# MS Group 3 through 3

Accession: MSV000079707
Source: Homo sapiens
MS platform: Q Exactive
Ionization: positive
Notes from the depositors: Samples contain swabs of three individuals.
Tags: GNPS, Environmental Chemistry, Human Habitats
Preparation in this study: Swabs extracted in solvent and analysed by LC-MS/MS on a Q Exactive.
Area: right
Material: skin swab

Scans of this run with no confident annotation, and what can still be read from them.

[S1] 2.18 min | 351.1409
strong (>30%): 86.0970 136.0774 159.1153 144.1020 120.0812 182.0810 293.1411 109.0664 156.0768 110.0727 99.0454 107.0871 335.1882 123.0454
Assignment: Low-mass fragments fit 156.0768 C6H10N3O2+, 144.1020 C7H14NO2+, 120.0812 C8H10N+, 86.0970 C5H12N+. Possible markers: 120.0812 (phenylalanine immonium), 86.0970 (leucine or isoleucine immonium). Formula: undetermined. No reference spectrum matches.

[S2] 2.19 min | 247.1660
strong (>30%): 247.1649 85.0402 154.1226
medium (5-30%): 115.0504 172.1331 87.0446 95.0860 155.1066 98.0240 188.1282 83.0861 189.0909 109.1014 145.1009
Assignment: Losses from the precursor: C2H5NO2 to 172.1331. Low-mass fragments fit 115.0504 C4H7N2O2+, 109.1014 C8H13+, 95.0860 C7H11+, 87.0446 C4H7O2+, 85.0402 C3H5N2O+, 83.0861 C6H11+. Candidate ion formulas, none certain: C11H23N2O4+ (81% of fragment height). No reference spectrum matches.

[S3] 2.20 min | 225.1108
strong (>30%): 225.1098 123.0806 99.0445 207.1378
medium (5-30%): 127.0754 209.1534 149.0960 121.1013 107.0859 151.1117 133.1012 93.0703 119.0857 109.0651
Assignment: Ion formula probably C10H18NaO4+. The call may need more than this one scan. Estimated probability 0.66.
Fragment ions: 93.0703 C7H9+; 99.0445 C5H7O2+; 107.0859 C8H11+; 109.0651 C7H9O+; 119.0857 C9H11+; 121.1013 C9H13+; 127.0754 C7H11O2+ (C3H7NaO2 lost); 133.1012 C10H13+ (H5NaO4 lost); 149.0960 C10H13O+ (H5NaO3 lost); 151.1117 C10H15O+ (H3NaO3 lost); 225.1098 C10H18NaO4+ (precursor)
